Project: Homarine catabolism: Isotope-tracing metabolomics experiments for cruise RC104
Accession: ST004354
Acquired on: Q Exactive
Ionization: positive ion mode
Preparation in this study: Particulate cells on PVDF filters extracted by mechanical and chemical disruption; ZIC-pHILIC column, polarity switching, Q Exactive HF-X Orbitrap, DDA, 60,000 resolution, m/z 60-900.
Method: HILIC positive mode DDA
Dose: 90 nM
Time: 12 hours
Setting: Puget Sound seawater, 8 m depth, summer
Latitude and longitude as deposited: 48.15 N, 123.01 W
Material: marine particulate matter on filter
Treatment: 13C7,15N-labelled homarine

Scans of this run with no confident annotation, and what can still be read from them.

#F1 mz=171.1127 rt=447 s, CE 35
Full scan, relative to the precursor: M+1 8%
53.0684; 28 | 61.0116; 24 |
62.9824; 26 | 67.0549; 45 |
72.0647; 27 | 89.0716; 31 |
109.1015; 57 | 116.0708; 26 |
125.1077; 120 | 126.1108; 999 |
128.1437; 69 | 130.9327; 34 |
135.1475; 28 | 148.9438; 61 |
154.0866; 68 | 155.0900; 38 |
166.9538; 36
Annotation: The ion is C8H15N2O2+. Much of the strong signal is not assigned to this ion.

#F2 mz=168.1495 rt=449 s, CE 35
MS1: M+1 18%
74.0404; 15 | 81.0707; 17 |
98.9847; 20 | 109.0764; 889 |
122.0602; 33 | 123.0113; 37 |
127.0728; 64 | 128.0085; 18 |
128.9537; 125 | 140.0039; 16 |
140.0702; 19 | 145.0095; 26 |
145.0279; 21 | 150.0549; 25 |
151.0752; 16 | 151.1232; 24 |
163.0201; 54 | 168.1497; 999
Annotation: Ion C9H18N3+, likely [M+H]+ of C9H17N3; structure open.
Annotated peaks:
- m/z 109.0764 C6H9N2+ (C3H9N lost)
- m/z 168.1497 C9H18N3+ (precursor)
Structure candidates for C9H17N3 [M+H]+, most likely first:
- 7% N-[2-(1H-imidazol-5-yl)ethyl]-N-methylpropan-2-amine, CC(C)N(C)CCc1cnc[nH]1
- 6% N-[2-(1H-imidazol-5-yl)ethyl]-N-methylpropan-1-amine, CCCN(C)CCc1cnc[nH]1
- 87% other

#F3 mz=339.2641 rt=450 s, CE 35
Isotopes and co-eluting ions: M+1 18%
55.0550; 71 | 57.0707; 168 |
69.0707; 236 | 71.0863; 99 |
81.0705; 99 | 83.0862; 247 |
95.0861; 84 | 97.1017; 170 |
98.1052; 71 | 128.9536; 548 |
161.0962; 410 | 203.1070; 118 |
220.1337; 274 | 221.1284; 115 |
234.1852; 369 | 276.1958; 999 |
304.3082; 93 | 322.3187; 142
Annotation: Low-mass fragments fit 161.0962 C11H13O+, 97.1017 C7H13+, 95.0861 C7H11+, 83.0862 C6H11+, 81.0705 C6H9+. No formula scored well. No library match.

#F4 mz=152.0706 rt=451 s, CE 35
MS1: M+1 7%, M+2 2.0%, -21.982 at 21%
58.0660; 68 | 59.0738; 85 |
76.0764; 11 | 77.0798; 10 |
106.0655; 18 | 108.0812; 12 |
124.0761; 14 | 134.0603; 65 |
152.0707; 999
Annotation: Ion C8H10NO2+, likely [M+H]+ of C8H9NO2; structure open.

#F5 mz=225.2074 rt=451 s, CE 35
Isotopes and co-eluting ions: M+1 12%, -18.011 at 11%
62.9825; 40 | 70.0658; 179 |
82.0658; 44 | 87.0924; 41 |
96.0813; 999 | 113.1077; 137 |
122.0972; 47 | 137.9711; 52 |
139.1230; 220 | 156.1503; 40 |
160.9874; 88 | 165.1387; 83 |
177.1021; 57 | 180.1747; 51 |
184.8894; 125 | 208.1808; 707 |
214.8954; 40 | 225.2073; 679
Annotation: Ion C12H25N4+, likely [M+H]+ of C12H24N4; structure open.
Annotated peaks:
- m/z 70.0658 C4H8N+ (C8H17N3 lost)
- m/z 82.0658 C5H8N+ (C7H17N3 lost)
- m/z 87.0924 C4H11N2+ (C8H14N2 lost)
- m/z 96.0813 C6H10N+ (C6H15N3 lost)
- m/z 113.1077 C6H13N2+ (C6H12N2 lost)
- m/z 122.0972 C8H12N+ (C4H13N3 lost)
- m/z 139.1230 C8H15N2+ (C4H10N2 lost)
- m/z 165.1387 C10H17N2+ (C2H8N2 lost)
- m/z 208.1808 C12H22N3+ (NH3 lost)
- m/z 225.2073 C12H25N4+ (precursor)
Structure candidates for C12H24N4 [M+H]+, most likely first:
- 14% CC1CC2NC(C)NC3NC(C)CC(N1)C23
- 10% 5,12-dimethyl-1,4,8,11-tetrazacyclotetradeca-4,11-diene, CC1=NCCNCCC(C)=NCCNCC1
- 4% CC1CC2NC(C)CC3NC(C)CC(N1)N32
- 72% other

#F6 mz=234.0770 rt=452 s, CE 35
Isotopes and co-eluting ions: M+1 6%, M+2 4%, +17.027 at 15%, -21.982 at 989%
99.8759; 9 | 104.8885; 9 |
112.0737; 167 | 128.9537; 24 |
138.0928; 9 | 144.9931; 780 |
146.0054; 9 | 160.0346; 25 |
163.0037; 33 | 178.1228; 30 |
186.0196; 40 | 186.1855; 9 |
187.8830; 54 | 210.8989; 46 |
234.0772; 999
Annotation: [M+Na]+ of C7H17NO4S; best candidate, uncertain: C[N+](C)(CCO)CCCS(=O)(=O)[O-]. Class: Organic sulfonic acids and derivatives.
Annotated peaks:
- m/z 112.0737 C4H11NNaO+ (C3H6O3S lost)
- m/z 144.9931 C3H6NaO3S+ (C4H11NO lost)
- m/z 163.0037 C3H8NaO4S+ (C4H9N lost)
- m/z 234.0772 C7H17NNaO4S+ (precursor)
Structure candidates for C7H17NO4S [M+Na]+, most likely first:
- 54% C[N+](C)(CCO)CCCS(=O)(=O)[O-]
- 46% other

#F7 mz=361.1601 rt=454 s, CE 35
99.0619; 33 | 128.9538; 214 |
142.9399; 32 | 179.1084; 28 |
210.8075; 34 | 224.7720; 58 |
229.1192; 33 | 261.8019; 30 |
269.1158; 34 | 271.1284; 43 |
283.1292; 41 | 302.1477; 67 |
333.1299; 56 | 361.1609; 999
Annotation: Precursor loses C2H4 to 333.1299, C5H8O4 to 229.1192. No formula scored well. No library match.

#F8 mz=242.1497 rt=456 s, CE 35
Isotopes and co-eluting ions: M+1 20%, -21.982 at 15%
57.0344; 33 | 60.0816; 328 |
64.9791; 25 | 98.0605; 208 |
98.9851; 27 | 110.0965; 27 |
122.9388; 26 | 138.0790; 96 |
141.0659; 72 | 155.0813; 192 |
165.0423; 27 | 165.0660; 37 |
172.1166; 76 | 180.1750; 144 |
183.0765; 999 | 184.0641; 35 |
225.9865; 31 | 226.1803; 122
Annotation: Precursor loses C3H9N to 183.0765. Low-mass fragments fit 141.0659 C6H9N2O2+, 98.0605 C5H8NO+. No formula scored well. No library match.

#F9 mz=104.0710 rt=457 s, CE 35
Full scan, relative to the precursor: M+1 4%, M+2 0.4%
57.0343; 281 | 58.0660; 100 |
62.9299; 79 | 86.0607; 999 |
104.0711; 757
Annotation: Likely 3-aminoisobutanoic acid, CC(CN)C(=O)O (C4H9NO2, [M+H]+).
Annotated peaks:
- m/z 57.0343 C3H5O+ (CH5NO lost)
- m/z 58.0660 C3H8N+ (CH2O2 lost)
- m/z 86.0607 C4H8NO+ (H2O lost)
- m/z 104.0711 C4H10NO2+ (precursor)
Structure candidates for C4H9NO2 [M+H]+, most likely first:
- 80% 3-aminoisobutanoic acid, CC(CN)C(=O)O
- 20% other

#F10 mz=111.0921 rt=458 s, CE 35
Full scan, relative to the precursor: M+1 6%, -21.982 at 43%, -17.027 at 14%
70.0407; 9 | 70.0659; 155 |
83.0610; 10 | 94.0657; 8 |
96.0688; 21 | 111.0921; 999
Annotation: Tentative composition C6H11N2+.
Annotated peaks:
- m/z 70.0659 C4H8N+ (C2H3N lost)
- m/z 83.0610 C4H7N2+ (C2H4 lost)
- m/z 94.0657 C6H8N+ (NH3 lost)
- m/z 111.0921 C6H11N2+ (precursor)

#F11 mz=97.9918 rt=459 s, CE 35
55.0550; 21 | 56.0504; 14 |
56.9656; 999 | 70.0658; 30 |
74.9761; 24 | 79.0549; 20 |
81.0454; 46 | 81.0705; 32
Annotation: Likely inorganic or metal-containing ion.

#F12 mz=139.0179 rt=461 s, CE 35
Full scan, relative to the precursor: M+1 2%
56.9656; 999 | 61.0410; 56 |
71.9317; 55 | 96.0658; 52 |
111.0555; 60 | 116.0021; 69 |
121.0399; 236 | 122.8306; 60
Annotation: Reads as calcium adduct ion (CaC4H7N2O+). A better scan would help confirm this.

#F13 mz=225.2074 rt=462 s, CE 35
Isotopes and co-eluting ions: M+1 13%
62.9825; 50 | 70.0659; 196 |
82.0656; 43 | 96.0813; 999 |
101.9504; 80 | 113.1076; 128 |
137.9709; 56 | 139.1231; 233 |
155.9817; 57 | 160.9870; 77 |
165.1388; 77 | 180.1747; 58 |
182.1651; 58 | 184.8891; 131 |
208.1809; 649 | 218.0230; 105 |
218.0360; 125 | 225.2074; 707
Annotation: Ion C12H25N4+, likely [M+H]+ of C12H24N4; structure open.
Annotated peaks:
- m/z 70.0659 C4H8N+ (C8H17N3 lost)
- m/z 82.0656 C5H8N+ (C7H17N3 lost)
- m/z 96.0813 C6H10N+ (C6H15N3 lost)
- m/z 113.1076 C6H13N2+ (C6H12N2 lost)
- m/z 139.1231 C8H15N2+ (C4H10N2 lost)
- m/z 165.1388 C10H17N2+ (C2H8N2 lost)
- m/z 182.1651 C10H20N3+ (C2H5N lost)
- m/z 208.1809 C12H22N3+ (NH3 lost)
- m/z 225.2074 C12H25N4+ (precursor)
Structure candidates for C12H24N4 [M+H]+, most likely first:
- 14% CC1CC2NC(C)NC3NC(C)CC(N1)C23
- 10% 5,12-dimethyl-1,4,8,11-tetrazacyclotetradeca-4,11-diene, CC1=NCCNCCC(C)=NCCNCC1
- 4% CC1CC2NC(C)CC3NC(C)CC(N1)N32
- 72% other

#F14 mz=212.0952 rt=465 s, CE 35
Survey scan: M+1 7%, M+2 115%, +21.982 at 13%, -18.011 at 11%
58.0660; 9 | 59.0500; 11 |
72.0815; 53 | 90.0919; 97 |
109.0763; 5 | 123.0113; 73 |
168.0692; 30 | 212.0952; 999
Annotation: The ion is C7H18NO4S+. Class: Organic sulfonic acids and derivatives.
Annotated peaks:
- m/z 58.0660 C3H8N+ (C4H10O4S lost)
- m/z 59.0500 C3H7O+ (C4H11NO3S lost)
- m/z 72.0815 C4H10N+ (C3H8O4S lost)
- m/z 90.0919 C4H12NO+ (C3H6O3S lost)
- m/z 123.0113 C3H7O3S+ (C4H11NO lost)
- m/z 168.0692 C5H14NO3S+ (C2H4O lost)
- m/z 212.0952 C7H18NO4S+ (precursor)
Structure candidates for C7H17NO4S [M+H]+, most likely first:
- 30% C[N+](C)(CCO)CCCS(=O)(=O)[O-]
- 70% other

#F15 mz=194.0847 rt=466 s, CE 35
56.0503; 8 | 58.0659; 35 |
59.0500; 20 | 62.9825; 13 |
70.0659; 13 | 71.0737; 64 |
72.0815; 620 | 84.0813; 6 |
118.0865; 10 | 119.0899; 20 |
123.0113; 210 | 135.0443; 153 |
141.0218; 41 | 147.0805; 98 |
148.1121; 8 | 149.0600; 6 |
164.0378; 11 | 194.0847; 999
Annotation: Tentative composition C7H16NO3S+.
Annotated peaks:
- m/z 58.0659 C3H8N+ (C4H8O3S lost)
- m/z 72.0815 C4H10N+ (C3H6O3S lost)
- m/z 123.0113 C3H7O3S+ (C4H9N lost)
- m/z 194.0847 C7H16NO3S+ (precursor)

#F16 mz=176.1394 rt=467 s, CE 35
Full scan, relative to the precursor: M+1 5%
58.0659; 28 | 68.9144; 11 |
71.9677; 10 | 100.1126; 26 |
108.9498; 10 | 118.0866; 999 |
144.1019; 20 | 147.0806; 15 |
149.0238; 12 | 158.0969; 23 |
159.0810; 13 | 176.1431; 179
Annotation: Tentative composition C7H18N3O2+.
Annotated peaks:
- m/z 118.0866 C5H12NO2+ (C2H6N2 lost)
Structure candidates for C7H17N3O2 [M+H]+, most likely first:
- 18% 3-[bis(2-hydroxyethyl)amino]propanimidamide, N=C(N)CCN(CCO)CCO
- 82% other

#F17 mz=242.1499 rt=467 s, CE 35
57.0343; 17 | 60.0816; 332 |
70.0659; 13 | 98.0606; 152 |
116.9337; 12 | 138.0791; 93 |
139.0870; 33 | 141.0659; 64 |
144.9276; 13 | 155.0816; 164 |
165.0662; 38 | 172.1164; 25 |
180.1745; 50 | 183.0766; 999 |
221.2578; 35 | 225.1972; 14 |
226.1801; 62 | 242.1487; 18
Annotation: Precursor loses C3H9N to 183.0766. Low-mass fragments fit 155.0816 C7H11N2O2+, 141.0659 C6H9N2O2+, 98.0606 C5H8NO+. No formula scored well. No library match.

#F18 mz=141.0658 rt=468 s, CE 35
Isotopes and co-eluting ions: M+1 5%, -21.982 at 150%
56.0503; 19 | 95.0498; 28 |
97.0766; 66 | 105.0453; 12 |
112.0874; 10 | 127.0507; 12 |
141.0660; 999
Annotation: Ion C6H9N2O2+, likely [M+H]+ of C6H8N2O2; structure open.
Annotated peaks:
- m/z 56.0503 C3H6N+ (C3H3NO2 lost)
- m/z 97.0766 C5H9N2+ (CO2 lost)
- m/z 105.0453 C6H5N2+ (2 H2O lost)
- m/z 127.0507 C5H7N2O2+ (CH2 lost)
- m/z 141.0660 C6H9N2O2+ (precursor)

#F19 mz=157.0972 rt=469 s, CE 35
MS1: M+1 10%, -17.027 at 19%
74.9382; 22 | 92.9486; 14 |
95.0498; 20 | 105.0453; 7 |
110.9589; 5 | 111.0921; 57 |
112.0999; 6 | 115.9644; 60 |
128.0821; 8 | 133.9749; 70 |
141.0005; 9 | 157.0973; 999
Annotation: Ion C7H13N2O2+, likely [M+H]+ of C7H12N2O2; structure open.

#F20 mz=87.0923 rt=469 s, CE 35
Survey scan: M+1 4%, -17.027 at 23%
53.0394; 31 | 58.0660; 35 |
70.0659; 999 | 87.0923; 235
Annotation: Ion C4H11N2+, likely [M+H]+ of C4H10N2; structure open.
Annotated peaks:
- m/z 70.0659 C4H8N+ (NH3 lost)
- m/z 87.0923 C4H11N2+ (precursor)
Structure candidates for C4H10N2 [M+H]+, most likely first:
- 11% 2-methylprop-1-ene-1,1-diamine, CC(C)=C(N)N
- 4% 1-imino-2-methylpropan-2-amine, CC(C)(N)C=N
- 4% but-3-ene-1,1-diamine, C=CCC(N)N
- 4% 2-(methylideneamino)propan-2-amine, C=NC(C)(C)N
- 3% pyrrolidin-3-amine, NC1CCNC1
- 74% other

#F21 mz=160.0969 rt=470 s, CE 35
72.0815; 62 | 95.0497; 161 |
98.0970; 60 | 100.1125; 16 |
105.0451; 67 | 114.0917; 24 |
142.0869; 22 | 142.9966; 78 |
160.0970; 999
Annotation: Ion C7H14NO3+, likely [M+H]+ of C7H13NO3; structure open.
Annotated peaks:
- m/z 72.0815 C4H10N+ (C3H4O3 lost)
- m/z 95.0497 C6H7O+ (CH7NO2 lost)
- m/z 98.0970 C6H12N+ (CH2O3 lost)
- m/z 114.0917 C6H12NO+ (CH2O2 lost)
- m/z 142.0869 C7H12NO2+ (H2O lost)
- m/z 160.0970 C7H14NO3+ (precursor)
Structure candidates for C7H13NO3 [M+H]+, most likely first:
- 18% Betonicine, C[N+]1(C)CC(O)CC1C(=O)[O-]
- 3% 3-hydroxy-1,1-dimethylpyrrolidin-1-ium-2-carboxylate, C[N+]1(C)CCC(O)C1C(=O)[O-]
- 79% other

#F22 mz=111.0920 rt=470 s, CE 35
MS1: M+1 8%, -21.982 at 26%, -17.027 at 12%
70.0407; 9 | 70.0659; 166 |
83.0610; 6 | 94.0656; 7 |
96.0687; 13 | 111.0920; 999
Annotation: Tentative composition C6H11N2+.
Annotated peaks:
- m/z 70.0659 C4H8N+ (C2H3N lost)
- m/z 94.0656 C6H8N+ (NH3 lost)
- m/z 111.0920 C6H11N2+ (precursor)

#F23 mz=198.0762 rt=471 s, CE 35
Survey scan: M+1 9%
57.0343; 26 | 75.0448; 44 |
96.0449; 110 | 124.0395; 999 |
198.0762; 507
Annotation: Ion C9H12NO4+, likely [M+H]+ of C9H11NO4; structure open.
Annotated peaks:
- m/z 75.0448 C3H7O2+ (C6H5NO2 lost)
- m/z 96.0449 C5H6NO+ (C4H6O3 lost)
- m/z 124.0395 C6H6NO2+ (C3H6O2 lost)
- m/z 198.0762 C9H12NO4+ (precursor)
Structure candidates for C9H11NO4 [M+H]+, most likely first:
- 40% 2,3-dihydroxypropyl pyridine-2-carboxylate, O=C(OCC(O)CO)c1ccccn1
- 60% other

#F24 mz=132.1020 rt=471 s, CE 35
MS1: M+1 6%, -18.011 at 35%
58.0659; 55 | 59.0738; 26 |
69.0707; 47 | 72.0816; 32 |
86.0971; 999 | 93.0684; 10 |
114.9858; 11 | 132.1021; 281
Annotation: [M+H]+ of C6H13NO2; a weak lead is Isoleucine, CCC(C)C(N)C(=O)O or something close to it. Class: Carboxylic acids and derivatives.
Annotated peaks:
- m/z 58.0659 C3H8N+ (C3H6O2 lost)
- m/z 69.0707 C5H9+ (CH5NO2 lost)
- m/z 86.0971 C5H12N+ (CH2O2 lost)
- m/z 132.1021 C6H14NO2+ (precursor)
Structure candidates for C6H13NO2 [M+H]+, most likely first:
- 53% Isoleucine, CCC(C)C(N)C(=O)O
- 9% Leucine, CC(C)CC(N)C(=O)O
- 3% Norleucine, CCCCC(N)C(=O)O
- 35% other

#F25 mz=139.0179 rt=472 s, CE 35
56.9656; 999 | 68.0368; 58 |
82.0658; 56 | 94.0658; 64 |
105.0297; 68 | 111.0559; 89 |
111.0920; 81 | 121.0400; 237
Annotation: Reads as calcium adduct ion (CaC4H7N2O+). A better scan would help confirm this.
